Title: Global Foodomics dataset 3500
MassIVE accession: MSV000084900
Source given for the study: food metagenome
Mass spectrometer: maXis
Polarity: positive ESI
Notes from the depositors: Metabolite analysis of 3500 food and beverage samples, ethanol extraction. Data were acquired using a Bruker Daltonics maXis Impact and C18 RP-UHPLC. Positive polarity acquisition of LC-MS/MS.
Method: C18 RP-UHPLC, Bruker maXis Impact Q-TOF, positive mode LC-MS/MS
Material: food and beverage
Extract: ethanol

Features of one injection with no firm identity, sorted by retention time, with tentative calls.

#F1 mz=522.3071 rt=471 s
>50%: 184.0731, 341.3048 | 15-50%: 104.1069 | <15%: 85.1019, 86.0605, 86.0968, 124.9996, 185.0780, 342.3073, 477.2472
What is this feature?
Fragments with one fitting formula: 104.1069 C5H14NO+, 86.0605 C4H8NO+, 85.1019 C6H13+. Often a marker: 104.1069 (choline); isomers are possible.

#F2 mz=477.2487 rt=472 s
>50%: 149.0235 [C8H5O3+], 207.0655 [C11H11O4+] | 15-50%: 225.1480 [C13H21O3+], 235.0974 [C13H15O4+], 243.1587 [C13H23O4+], 391.1776, 477.2482 [precursor] | <15%: 139.1122 [C9H15O+], 217.0863 [C13H13O3+], 225.0754 [C11H13O5+]
Best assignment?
Tentative composition C26H37O8+. Another ion of the same compound would help confirm this. Estimated probability 0.83.

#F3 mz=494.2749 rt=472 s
>50%: 149.0233 [C8H5O3+], 207.0655 [C11H11O4+], 477.2488 [C26H37O8+ (NH3 lost)] | 15-50%: 225.1494 [C13H21O3+], 235.0978, 243.1596 [C13H23O4+], 391.1752 [C21H27O7+ (C5H13NO lost)], 478.2531 | <15%: 208.0689, 225.0750 [C11H13O5+]
Identity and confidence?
C26H40NO8+; most likely C26H36O8 as [M+NH4]+. No structure assigned. Estimated probability 0.85.

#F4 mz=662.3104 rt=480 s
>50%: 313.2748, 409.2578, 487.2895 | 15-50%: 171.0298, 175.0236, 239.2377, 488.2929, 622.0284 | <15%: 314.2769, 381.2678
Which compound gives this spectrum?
No confident match or formula.

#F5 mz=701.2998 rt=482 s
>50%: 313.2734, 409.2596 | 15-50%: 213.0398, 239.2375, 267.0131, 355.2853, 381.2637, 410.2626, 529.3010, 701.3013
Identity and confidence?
No annotation.

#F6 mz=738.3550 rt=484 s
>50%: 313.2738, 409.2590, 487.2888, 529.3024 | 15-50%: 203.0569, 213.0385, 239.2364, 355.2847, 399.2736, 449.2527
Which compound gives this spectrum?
Not annotated.

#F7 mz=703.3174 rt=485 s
>50%: 313.2737 [C19H37O3+], 409.2591 [C23H37O6+], 701.2983 | 15-50%: 171.0275, 239.2372 [C16H31O+], 267.0134 [C11H7O8+], 355.2852 [C21H39O4+], 381.2654 [C22H37O5+], 410.2639, 529.3007 [C27H45O10+ (C6H6O6 lost)]
Identity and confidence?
Tentative composition C33H51O16+. Estimated probability 0.69.

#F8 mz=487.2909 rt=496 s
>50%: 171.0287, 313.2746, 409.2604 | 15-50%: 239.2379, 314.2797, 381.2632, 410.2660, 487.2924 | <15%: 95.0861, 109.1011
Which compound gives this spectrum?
Fragments with one fitting formula: 109.1011 C8H13+, 95.0861 C7H11+.
